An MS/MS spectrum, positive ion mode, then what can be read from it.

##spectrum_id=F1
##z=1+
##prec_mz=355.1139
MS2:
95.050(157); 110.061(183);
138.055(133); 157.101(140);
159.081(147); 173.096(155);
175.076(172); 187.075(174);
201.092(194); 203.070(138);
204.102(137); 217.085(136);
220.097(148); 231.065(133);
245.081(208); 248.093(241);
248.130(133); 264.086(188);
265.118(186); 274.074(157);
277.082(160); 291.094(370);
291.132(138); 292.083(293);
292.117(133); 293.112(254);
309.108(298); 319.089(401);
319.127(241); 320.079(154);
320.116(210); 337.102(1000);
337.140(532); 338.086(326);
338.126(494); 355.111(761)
Ion formula probably C15H19N2O8+. This scan alone may not settle the call. Elutes at 68 s.

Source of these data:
Source given for the study: environmental samples
MS platform: Q Exactive
Preparation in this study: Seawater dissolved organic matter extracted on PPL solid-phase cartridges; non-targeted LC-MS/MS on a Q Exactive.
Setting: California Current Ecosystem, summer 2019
Extract: PPL solid-phase extraction
Material: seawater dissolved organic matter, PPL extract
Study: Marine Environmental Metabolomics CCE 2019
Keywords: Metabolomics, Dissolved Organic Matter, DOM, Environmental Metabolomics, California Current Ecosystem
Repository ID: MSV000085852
